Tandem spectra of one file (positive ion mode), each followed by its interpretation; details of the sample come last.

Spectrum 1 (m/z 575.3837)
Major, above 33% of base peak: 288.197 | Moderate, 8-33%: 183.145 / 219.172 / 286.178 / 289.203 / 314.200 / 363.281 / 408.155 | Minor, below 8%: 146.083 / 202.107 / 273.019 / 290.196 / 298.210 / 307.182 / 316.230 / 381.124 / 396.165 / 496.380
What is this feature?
Best ion formula, uncertain: C36H51N2O4+. Another ion of the same compound would help confirm this. Confidence 0.55. Elutes at 279 s.
Annotated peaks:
202.107 C9H16NO4+
286.178 C18H24NO2+
288.197 C18H26NO2+
307.182 C20H23N2O+
316.230 C20H30NO2+
363.281 C25H35N2+

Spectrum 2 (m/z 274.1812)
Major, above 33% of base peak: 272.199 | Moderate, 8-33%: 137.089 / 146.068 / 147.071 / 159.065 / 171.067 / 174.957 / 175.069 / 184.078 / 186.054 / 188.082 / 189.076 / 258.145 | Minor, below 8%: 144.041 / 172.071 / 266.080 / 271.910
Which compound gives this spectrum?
Ion formula C17H24NO2+; adduct and structure open. This scan alone may not settle the call. Much of the strong signal is not assigned to this ion. Elutes at 285 s.

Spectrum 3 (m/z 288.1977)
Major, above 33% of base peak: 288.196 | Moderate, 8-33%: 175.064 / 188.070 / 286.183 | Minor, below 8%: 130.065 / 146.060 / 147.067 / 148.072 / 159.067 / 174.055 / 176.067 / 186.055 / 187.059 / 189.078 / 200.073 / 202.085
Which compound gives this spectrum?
Likely calcium adduct ion: CaC17H30N+. Confidence 0.56. Elutes at 286 s.

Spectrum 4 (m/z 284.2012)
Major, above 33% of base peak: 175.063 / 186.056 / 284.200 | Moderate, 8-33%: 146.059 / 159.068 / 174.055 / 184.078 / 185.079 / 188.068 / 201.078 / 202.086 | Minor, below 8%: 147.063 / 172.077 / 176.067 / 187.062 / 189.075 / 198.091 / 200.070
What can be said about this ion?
Likely calcium adduct ion: CaC13H30N3O+. Confidence 0.91. Elutes at 287 s.

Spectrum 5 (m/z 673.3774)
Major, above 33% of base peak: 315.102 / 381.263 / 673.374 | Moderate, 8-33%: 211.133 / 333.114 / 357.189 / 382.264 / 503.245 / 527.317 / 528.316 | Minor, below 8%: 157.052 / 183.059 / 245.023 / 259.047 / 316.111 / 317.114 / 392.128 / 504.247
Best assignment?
Tentatively Rha-Rha-C10-C10, CCCCCCCC(CC(=O)O)OC(=O)CC(CCCCCCC)OC1OC(C)C(O)C(O)C1OC1OC(C)C(O)C(O)C1O or a related isomer (C32H58O13, [M+Na]+). Likely class: Fatty Acyls. Confidence 0.64. Elutes at 297 s.
Candidates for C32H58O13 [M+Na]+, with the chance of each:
Rha-Rha-C10-C10, CCCCCCCC(CC(=O)O)OC(=O)CC(CCCCCCC)OC1OC(C)C(O)C(O)C1OC1OC(C)C(O)C(O)C1O (0.64)
CCCCCCCC(CC(=O)O)OC(=O)CC(CCCCCCC)OC1OC(C)C(O)C(OC2OC(C)C(O)C(O)C2O)C1O (0.06)
CCCCCCCC(CC(=O)O)OC(=O)CC(CCCCCCC)OC1(OC2OC(C)C(O)C(O)C2O)COC(C)C(O)C1O (0.05)
CCCCCC(C)C(CC(=O)O)OC(=O)CC(OC1OC(C)C(O)C(O)C1OC1OC(C)C(O)C(O)C1O)C(C)CCCCC (0.04)
none of these (0.21)
Annotated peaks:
211.133 C12H19O3+
259.047 C10H11O8+
527.317 C26H48NaO9+
673.374 precursor

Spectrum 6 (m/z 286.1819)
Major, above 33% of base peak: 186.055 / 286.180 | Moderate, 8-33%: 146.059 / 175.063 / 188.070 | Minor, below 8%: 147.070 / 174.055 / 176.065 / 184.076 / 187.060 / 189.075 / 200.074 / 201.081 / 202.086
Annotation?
Likely calcium adduct ion: CaC15H29NNa+. Confidence 0.79. Elutes at 299 s.

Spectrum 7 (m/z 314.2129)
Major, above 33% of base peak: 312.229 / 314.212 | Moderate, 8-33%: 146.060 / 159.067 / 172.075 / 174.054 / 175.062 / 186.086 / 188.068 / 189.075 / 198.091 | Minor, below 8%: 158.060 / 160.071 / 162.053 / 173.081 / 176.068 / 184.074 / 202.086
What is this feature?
Ion C20H28NO2+, likely [M+H]+ of C20H27NO2; structure open. Confidence 0.70. Elutes at 301 s.
Candidates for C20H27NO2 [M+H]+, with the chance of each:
1-hydroxy-2-[(Z)-undec-4-enyl]quinolin-4-one, CCCCCCC=CCCCc1cc(=O)c2ccccc2n1O (0.07)
1-methoxy-3-methyl-2-[(E)-non-2-enyl]quinolin-4-one, CCCCCCC=CCc1c(C)c(=O)c2ccccc2n1OC (0.05)
none of these (0.88)
Annotated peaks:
146.060 C9H8NO+
158.060 C10H8NO+
162.053 C9H8NO2+
172.075 C11H10NO+
174.054 C10H8NO2+
184.074 C12H10NO+
198.091 C13H12NO+
202.086 C12H12NO2+
314.212 precursor

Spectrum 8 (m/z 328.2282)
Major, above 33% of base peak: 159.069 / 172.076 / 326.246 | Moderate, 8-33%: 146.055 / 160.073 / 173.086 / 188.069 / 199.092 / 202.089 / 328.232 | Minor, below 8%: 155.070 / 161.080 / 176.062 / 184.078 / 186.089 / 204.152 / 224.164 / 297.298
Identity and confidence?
Ion C21H30NO2+, likely [M+H]+ of C21H29NO2; structure open. Elutes at 305 s.

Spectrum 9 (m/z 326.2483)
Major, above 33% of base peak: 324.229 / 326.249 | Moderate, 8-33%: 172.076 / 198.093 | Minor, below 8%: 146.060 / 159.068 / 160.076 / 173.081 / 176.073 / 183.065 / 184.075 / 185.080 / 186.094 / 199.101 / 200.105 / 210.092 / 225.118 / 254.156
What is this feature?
Ion C22H32NO+, likely [M+H]+ of C22H31NO; structure open. Likely class: Quinolines and derivatives. Confidence 0.96. Elutes at 310 s.
Candidates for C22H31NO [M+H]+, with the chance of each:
2-[(E)-tridec-4-enyl]-1H-quinolin-4-one, CCCCCCCCC=CCCCc1cc(=O)c2ccccc2[nH]1 (0.30)
3-[(E)-dodec-1-enyl]-2-methyl-1H-quinolin-4-one, CCCCCCCCCCC=Cc1c(C)[nH]c2ccccc2c1=O (0.05)
none of these (0.65)
Annotated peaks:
146.060 C9H8NO+
160.076 C10H10NO+
172.076 C11H10NO+
184.075 C12H10NO+
198.093 C13H12NO+
254.156 C17H20NO+ loss of C5H12
326.249 precursor

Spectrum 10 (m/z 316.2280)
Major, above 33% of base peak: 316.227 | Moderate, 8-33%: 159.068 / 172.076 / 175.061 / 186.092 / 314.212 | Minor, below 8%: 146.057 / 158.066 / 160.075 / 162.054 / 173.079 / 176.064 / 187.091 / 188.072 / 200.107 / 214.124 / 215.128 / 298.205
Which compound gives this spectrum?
Best ion formula, uncertain: C20H30NO2+. Confidence 0.77. Elutes at 311 s.
Annotated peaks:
160.075 C10H10NO+
162.054 C9H8NO2+
172.076 C11H10NO+
186.092 C12H12NO+
188.072 C11H10NO2+
200.107 C13H14NO+
214.124 C14H16NO+
316.227 precursor

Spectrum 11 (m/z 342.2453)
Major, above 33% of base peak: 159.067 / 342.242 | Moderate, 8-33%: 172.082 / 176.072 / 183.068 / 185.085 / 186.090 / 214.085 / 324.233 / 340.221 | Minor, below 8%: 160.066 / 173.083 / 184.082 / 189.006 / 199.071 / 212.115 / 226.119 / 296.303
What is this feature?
Best ion formula, uncertain: C22H32NO2+. This scan alone may not settle the call. Elutes at 312 s.

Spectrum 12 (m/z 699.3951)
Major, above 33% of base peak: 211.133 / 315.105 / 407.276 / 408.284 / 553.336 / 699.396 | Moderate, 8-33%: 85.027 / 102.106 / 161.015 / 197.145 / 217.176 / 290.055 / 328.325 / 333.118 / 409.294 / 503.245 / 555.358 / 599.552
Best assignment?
Ion C34H60NaO13+, likely [M+Na]+ of C34H60O13; structure open. Likely class: Fatty Acyls. Confidence 0.91. Elutes at 314 s.
Candidates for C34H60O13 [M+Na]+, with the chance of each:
CCCCCCCC=CC(CC(=O)O)OC(=O)CC(CCCCCCC)OC1OC(C)C(O)C(O)C1OC1OC(C)C(O)C(O)C1O (in silico) (0.12)
none of these (0.88)
Annotated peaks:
211.133 C12H19O3+
553.336 C28H50NaO9+
555.358 C30H51O9+
699.396 precursor

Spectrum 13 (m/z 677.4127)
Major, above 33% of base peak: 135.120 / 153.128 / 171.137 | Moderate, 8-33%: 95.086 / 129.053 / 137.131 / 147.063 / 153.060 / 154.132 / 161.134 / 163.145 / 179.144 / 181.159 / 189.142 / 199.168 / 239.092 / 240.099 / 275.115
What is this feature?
Best ion formula, uncertain: C34H61O13+. This scan alone may not settle the call. Confidence 0.69. Elutes at 314 s.
Candidates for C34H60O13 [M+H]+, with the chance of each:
CCCCCC=CCCC(CC(=O)OC(CCCCCCC)CC(=O)O)OC1OC(C)C(O)C(O)C1OC1OC(C)C(O)C(O)C1O (0.20)
CCCCCCC=CCC(CC(=O)O)OC(=O)CC(CCCCCCC)OC1OC(C)C(O)C(O)C1OC1OC(C)C(O)C(O)C1O (0.07)
none of these (0.73)
Annotated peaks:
95.086 C7H11+
129.053 C6H9O3+
137.131 C10H17+
147.063 C6H11O4+
153.128 C10H17O+
161.134 C12H17+
171.137 C10H19O2+
179.144 C12H19O+
181.159 C12H21O+
199.168 C12H23O2+
239.092 C12H15O5+
275.115 C12H19O7+

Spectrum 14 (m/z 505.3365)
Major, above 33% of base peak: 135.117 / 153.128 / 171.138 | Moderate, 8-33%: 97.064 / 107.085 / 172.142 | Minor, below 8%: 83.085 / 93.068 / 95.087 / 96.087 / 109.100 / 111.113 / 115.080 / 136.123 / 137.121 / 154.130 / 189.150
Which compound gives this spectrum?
Likely Rha-C10-C10, CCCCCCCC(CC(=O)O)OC(=O)CC(CCCCCCC)OC1OC(C)C(O)C(O)C1O or a close isomer (C26H48O9, [M+H]+). Likely class: Fatty Acyls. Confidence 0.79. Elutes at 318 s.
Candidates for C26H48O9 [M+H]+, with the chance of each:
Rha-C10-C10, CCCCCCCC(CC(=O)O)OC(=O)CC(CCCCCCC)OC1OC(C)C(O)C(O)C1O (0.79)
none of these (0.21)
Annotated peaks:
97.064 C6H9O+
107.085 C8H11+
109.100 C8H13+
135.117 C10H15+
153.128 C10H17O+
171.138 C10H19O2+

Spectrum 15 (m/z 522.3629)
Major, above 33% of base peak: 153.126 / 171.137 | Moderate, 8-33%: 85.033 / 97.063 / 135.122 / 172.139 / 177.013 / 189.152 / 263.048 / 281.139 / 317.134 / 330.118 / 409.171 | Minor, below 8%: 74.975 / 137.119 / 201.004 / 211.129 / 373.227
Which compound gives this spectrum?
Tentatively Rha-C10-C10, CCCCCCCC(CC(=O)O)OC(=O)CC(CCCCCCC)OC1OC(C)C(O)C(O)C1O or a related isomer (C26H48O9, [M+NH4]+). Confidence 0.57. Elutes at 318 s.
Candidates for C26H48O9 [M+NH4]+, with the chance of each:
Rha-C10-C10, CCCCCCCC(CC(=O)O)OC(=O)CC(CCCCCCC)OC1OC(C)C(O)C(O)C1O (0.57)
none of these (0.43)
Annotated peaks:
153.126 C10H17O+
171.137 C10H19O2+
201.004 C7H5O7+
281.139 C15H21O5+

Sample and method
Source: Pseudomonas aeruginosa
Acquired on: microTOF LC
This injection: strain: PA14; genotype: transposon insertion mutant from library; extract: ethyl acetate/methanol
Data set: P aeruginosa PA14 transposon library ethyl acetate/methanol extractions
Keywords: proteomics
Repository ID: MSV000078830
